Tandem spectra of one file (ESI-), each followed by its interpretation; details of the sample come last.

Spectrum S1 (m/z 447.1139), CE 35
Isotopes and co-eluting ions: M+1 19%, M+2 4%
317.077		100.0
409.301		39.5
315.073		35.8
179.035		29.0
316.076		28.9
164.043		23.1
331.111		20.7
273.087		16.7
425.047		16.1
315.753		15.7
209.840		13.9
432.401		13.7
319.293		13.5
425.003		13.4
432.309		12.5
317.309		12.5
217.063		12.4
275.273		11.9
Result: Composition C18H23O13-; not identified further. A better scan would help confirm this. Some main peaks are unassigned, so the spectrum may be mixed. Retention 32.5 min.

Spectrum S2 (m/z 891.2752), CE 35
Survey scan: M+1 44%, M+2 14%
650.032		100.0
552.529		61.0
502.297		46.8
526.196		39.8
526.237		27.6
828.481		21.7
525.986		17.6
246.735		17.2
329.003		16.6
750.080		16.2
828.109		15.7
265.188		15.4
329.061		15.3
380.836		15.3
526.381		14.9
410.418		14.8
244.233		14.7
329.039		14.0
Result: Tentative composition C38H51O24-. A better scan would help confirm this. Some main peaks are unassigned, so the spectrum may be mixed. Retention 34.9 min.

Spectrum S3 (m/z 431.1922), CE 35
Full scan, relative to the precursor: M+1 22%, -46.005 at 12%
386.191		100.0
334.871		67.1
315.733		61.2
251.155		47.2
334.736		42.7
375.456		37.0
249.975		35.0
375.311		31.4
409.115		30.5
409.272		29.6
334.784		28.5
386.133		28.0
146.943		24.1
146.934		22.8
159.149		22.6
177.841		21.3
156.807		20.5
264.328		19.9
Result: Tentative composition C20H31O10-. A better scan would help confirm this. Some main peaks are unassigned, so the spectrum may be mixed. Retention 39.9 min.

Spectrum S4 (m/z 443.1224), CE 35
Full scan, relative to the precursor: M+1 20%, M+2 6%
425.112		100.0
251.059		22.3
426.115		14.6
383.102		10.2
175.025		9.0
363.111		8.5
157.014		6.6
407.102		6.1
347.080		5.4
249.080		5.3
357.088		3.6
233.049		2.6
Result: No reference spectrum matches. Formula: undetermined. Mass differences fit H2O to 425.112, C2H4O2 to 383.102. Retention 27.8 min.

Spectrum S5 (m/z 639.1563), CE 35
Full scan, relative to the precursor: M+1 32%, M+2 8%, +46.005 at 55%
477.104		100.0 C22H21O12-
478.108		22.0
315.052		18.7 C16H11O7-
519.116		11.0 C24H23O13-
357.062		3.8
520.119		2.9
316.055		2.4
Result: [M-H]- of C28H32O17; probably Isorhamnetin-3,7-di-O-glucoside, COc1cc(-c2oc3cc(OC4OC(CO)C(O)C(O)C4O)cc(O)c3c(=O)c2OC2OC(CO)C(O)C(O)C2O)ccc1O or a near isomer. Retention 37.5 min.

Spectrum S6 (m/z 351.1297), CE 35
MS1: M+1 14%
291.109		100.0 C12H19O8- (C2H4O2 lost)
261.098		85.2 C11H17O7- (C3H6O3 lost)
189.077		51.6 C8H13O5-
231.087		19.7 C10H15O6-
156.820		15.5
182.923		9.6
214.021		9.6
213.948		8.4
155.189		8.0
87.117		7.6
96.912		7.3
261.229		6.8
155.173		6.7
213.998		6.7
261.271		6.6
176.189		6.5
290.987		6.5
182.940		6.3
Result: Composition C14H23O10-; not identified further. A better scan would help confirm this. Retention 30.2 min.

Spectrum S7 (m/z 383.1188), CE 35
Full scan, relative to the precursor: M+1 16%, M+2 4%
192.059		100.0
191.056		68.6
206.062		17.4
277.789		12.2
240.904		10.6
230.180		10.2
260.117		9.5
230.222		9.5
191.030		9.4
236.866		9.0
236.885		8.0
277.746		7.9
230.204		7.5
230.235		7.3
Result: Tentative composition C14H23O12-. A better scan would help confirm this. Retention 13.6 min.

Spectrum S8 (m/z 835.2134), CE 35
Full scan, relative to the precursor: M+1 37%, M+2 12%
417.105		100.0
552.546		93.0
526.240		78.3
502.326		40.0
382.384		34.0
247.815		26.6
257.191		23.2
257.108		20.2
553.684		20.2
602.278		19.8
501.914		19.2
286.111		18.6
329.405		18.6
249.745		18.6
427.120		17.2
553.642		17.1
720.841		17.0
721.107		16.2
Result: Tentative composition C34H43O24-. Some main peaks are unassigned, so the spectrum may be mixed. Retention 36.0 min.

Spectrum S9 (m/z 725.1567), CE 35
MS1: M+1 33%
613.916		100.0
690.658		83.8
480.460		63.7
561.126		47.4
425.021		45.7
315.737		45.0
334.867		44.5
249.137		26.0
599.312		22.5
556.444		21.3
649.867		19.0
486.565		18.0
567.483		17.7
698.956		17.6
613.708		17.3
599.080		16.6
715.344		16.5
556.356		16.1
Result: Tentative composition C31H33O20-. Some main peaks are unassigned, so the spectrum may be mixed. Retention 38.7 min.

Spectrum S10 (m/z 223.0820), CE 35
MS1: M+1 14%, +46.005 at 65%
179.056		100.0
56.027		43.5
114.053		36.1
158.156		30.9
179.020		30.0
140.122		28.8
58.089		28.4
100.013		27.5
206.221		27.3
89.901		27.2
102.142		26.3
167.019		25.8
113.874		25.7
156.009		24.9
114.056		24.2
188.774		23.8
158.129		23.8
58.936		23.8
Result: Tentative composition C8H15O7-. Some main peaks are unassigned, so the spectrum may be mixed. Retention 9.1 min.

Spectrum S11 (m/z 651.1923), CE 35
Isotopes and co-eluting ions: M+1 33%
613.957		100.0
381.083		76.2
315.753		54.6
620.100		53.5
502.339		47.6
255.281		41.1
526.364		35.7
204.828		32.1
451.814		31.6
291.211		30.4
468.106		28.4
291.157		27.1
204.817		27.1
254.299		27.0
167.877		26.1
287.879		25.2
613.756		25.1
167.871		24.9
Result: Tentative composition C30H35O16-. Some main peaks are unassigned, so the spectrum may be mixed. Retention 37.3 min.

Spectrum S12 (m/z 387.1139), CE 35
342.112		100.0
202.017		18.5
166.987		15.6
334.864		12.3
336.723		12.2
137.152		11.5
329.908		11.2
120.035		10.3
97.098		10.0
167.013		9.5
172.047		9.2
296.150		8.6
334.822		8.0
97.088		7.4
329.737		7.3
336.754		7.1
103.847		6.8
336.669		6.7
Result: Tentative composition C13H23O13-. A better scan would help confirm this. Some main peaks are unassigned, so the spectrum may be mixed. Retention 20.6 min.

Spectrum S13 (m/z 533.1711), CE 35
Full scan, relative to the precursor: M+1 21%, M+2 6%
191.056		100.0 C7H11O6-
192.060		32.4
409.290		3.2
533.175		2.8 C19H33O17- (precursor)
Result: Tentative composition C19H33O17-. A better scan would help confirm this. Retention 13.8 min.

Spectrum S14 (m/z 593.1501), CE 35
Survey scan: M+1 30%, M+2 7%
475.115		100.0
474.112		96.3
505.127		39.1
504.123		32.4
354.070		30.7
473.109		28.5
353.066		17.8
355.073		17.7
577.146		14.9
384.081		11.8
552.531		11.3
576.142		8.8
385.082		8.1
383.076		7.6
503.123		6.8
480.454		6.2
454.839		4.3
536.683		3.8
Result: Ion C27H29O15-, likely [M-H]- of C27H30O15; structure open. Some main peaks are unassigned, so the spectrum may be mixed. Retention 37.7 min.

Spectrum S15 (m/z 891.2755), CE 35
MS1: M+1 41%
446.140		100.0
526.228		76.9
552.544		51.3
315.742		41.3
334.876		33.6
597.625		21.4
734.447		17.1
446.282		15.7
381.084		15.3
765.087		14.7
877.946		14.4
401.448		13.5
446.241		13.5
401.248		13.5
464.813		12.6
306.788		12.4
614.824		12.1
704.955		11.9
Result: Tentative composition C38H51O24-. This ion alone may not settle the call. Some main peaks are unassigned, so the spectrum may be mixed. Retention 35.3 min.

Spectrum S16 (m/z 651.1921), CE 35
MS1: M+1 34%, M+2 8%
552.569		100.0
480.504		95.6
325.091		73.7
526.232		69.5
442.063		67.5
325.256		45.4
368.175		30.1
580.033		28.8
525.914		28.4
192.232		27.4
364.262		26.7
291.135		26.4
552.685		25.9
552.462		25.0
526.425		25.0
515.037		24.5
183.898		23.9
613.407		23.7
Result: Tentative composition C30H35O16-. A better scan would help confirm this. Some main peaks are unassigned, so the spectrum may be mixed. Retention 36.8 min.

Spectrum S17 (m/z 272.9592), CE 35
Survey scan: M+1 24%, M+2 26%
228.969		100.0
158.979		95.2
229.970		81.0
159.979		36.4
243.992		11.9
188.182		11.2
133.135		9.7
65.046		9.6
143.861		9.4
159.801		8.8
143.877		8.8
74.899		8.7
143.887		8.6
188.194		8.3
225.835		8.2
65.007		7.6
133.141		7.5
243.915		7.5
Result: Reads as inorganic or metal-containing ion. Retention 10.0 min.

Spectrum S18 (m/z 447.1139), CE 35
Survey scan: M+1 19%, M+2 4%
315.072		100.0 C13H15O9-
271.083		39.9 C12H15O7-
152.011		23.0 C7H4O4-•
179.035		16.5 C9H7O4-
207.030		16.1 C10H7O5-
163.040		15.1 C9H7O3-
177.019		14.8 C9H5O4-
316.075		14.3
403.124		13.3 C17H23O11- (CO2 lost)
297.062		12.5 C13H13O8-
161.045		7.7 C6H9O5-
151.040		6.4 C8H7O3-
153.019		5.5 C7H5O4-
272.086		4.9
429.103		4.9 C18H21O12- (H2O lost)
193.051		4.8 C10H9O4-
219.030		3.2
334.889		2.7
Result: Tentatively O=C(O)c1cc(OC2OC(CO)C(O)C(O)C2OC2OCC(O)(CO)C2O)ccc1O or a related isomer (C18H24O13, [M-H]-). Retention 32.3 min.
Chance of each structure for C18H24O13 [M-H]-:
O=C(O)c1cc(OC2OC(CO)C(O)C(O)C2OC2OCC(O)(CO)C2O)ccc1O 34%
none of these 66%

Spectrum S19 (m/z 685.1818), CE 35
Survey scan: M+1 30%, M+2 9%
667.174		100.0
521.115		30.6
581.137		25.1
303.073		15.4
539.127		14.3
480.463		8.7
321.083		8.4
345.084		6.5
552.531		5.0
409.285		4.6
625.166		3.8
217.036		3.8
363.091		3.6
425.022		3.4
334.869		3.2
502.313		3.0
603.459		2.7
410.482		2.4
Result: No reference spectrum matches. Formula candidates: C39H29N2O10- (68% of fragment height). If C39H29N2O10-: fragment formulas: 667.174 C39H27N2O9-, 581.137 C35H21N2O7-, 521.115 C33H17N2O5-, 303.073 C12H15O9-. Retention 26.0 min.

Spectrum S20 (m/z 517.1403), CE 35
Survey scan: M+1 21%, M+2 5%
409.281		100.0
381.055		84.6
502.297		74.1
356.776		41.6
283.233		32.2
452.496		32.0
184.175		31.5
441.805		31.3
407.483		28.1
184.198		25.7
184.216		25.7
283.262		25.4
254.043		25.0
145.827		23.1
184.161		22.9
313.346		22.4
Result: Tentative composition C18H29O17-. A better scan would help confirm this. Some main peaks are unassigned, so the spectrum may be mixed. Retention 18.7 min.

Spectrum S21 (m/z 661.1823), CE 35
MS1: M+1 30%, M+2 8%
629.158		100.0 C23H33O20- (CH4O lost)
471.136		94.2 C17H27O15-
585.168		56.4 C22H33O18- (C2H4O3 lost)
643.174		36.6 C24H35O20- (H2O lost)
513.147		33.9 C19H29O16-
567.157		20.8 C22H31O17- (C2H6O4 lost)
630.162		17.4
472.139		12.7
453.125		12.5 C17H25O14-
480.444		11.7
601.164		10.1 C22H33O19- (C2H4O2 lost)
495.139		9.7
552.508		9.3
619.172		9.1 C22H35O20- (C2H2O lost)
435.113		6.5 C17H23O13-
644.180		6.3
514.155		5.7
334.858		5.4
Result: Tentative composition C24H37O21-. Retention 26.3 min.

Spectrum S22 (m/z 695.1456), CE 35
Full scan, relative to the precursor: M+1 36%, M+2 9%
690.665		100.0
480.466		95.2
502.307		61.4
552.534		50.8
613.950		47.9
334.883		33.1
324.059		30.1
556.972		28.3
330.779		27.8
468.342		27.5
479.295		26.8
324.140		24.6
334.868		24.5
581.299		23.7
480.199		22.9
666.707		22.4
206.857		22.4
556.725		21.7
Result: Composition C30H31O19-; not identified further. A better scan would help confirm this. Some main peaks are unassigned, so the spectrum may be mixed. Retention 38.3 min.

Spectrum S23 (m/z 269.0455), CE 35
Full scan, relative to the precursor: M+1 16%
225.056		100.0 C14H9O3- (CO2 lost)
269.046		44.6 C15H9O5- (precursor)
226.059		23.9
201.056		22.0
227.034		18.9 C13H7O4- (C2H2O lost)
151.003		8.8
98.128		7.7
79.902		6.8
225.125		6.4
211.193		6.1
77.107		5.7
111.131		5.2
153.106		5.0
79.900		4.8
79.023		4.7
99.925		4.6
99.918		4.4
88.877		4.3
Result: Ion C15H9O5-, likely [M-H]- of C15H10O5; structure open. Retention 5.5 min.
Chance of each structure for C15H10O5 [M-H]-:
2'-Hydroxydaidzein, O=c1c(-c2ccc(O)cc2O)coc2cc(O)ccc12 11%
Emodin, Cc1cc(O)c2c(c1)C(=O)c1cc(O)cc(O)c1C2=O 6%
3,5,7-trihydroxy-2-(4-hydroxyphenyl)inden-1-one, O=C1C(c2ccc(O)cc2)=C(O)c2cc(O)cc(O)c21 5%
Genistein, O=c1c(-c2ccc(O)cc2)coc2cc(O)cc(O)c12 3%
none of these 75%

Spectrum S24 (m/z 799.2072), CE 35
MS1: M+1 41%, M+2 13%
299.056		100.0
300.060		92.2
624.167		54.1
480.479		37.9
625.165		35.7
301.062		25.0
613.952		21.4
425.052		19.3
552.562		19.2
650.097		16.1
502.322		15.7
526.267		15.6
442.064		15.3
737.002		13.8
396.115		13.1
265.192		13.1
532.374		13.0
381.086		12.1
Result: Tentative composition C38H39O19-. Retention 39.3 min.

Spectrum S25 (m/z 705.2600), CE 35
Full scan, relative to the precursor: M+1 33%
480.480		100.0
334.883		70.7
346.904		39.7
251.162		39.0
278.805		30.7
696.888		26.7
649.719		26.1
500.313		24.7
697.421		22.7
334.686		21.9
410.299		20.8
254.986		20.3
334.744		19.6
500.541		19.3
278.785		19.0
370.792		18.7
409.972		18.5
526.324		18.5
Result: Tentative composition C31H45O18-. A better scan would help confirm this. Some main peaks are unassigned, so the spectrum may be mixed. Retention 33.2 min.

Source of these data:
Listed for the study as a whole: Petroselinum crispum, blank sample
Acquired on: LTQ-FT (Thermo Fisher Scientific)
Sample: tissue: shoot; treatment: greenhouse grown; organism: Petroselinum crispum; cultivar: Paramount
Data set: LC-MS analysis of parsley
